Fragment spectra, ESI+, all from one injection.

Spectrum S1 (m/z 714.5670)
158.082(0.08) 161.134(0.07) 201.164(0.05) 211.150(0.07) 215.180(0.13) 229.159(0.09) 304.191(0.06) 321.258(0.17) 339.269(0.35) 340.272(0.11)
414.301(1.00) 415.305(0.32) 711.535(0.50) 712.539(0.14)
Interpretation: Composition C44H76NO6+; not identified further. Eluted at 10.3 min.

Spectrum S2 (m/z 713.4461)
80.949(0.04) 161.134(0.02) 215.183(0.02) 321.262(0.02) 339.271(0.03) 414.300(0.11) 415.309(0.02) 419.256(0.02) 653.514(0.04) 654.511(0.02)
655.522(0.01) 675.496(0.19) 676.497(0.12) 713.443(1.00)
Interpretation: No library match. No confident formula. Small ions: 161.134 C12H17+. Eluted at 10.8 min.

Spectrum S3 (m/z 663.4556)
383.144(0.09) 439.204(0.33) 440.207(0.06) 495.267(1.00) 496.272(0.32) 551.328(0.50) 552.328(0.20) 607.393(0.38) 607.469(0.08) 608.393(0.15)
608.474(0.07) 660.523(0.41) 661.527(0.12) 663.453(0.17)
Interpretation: Composition C42H64O4P+; not identified further. A better scan would help confirm this. Eluted at 10.9 min.

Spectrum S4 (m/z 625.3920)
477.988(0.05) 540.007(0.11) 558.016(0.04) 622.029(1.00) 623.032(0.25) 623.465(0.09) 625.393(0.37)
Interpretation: Ion formula probably C32H58NaO10+. This ion alone may not settle the call. Much of the strong signal is not assigned to this ion. Eluted at 10.3 min.

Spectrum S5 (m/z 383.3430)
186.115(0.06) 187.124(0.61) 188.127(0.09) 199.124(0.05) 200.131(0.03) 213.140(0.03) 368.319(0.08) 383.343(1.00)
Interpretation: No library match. Tentative formulas, best first: C26H43N2+ (48% of fragment height). Top candidate: [M+H]+ of C26H42N2. If C26H43N2+: fragments: 213.140 C14H17N2+, 199.124 C13H15N2+, 187.124 C12H15N2+. Eluted at 10.4 min.

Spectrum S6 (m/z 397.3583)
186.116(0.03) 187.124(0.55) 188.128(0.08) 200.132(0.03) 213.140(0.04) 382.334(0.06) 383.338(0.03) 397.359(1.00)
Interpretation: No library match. Tentative formulas, best first: C27H45N2+ (53% of fragment height). Top candidate: [M+H]+ of C27H44N2. If C27H45N2+: peaks explained: 213.140 C14H17N2+, 187.124 C12H15N2+. Eluted at 10.6 min.

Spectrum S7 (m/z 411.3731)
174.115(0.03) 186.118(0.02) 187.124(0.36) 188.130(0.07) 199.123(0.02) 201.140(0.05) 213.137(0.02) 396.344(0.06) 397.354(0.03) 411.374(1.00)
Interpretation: Ion formula probably C28H47N2+. A better scan would help confirm this. Eluted at 11.1 min.
Peak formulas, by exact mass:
  187.124 = C12H15N2+
  201.140 = C13H17N2+
  411.374 = C28H47N2+ (precursor)

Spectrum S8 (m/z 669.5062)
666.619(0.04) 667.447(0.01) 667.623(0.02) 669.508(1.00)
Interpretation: Reads as inorganic or metal-containing ion. Eluted at 10.6 min.

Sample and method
Organism: Homo sapiens
Acquired on: maXis
Preparation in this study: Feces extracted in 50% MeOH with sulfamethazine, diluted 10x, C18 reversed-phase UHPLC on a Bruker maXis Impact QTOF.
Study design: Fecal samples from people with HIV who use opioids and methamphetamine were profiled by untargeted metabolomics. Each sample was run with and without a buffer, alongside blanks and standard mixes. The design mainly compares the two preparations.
Sample metadata: treatment: with buffer; clinical group: HIV infection with opioid and methamphetamine addiction; material: feces; extract: 50% methanol; method: C18 RP-UHPLC, Bruker maXis Impact
Data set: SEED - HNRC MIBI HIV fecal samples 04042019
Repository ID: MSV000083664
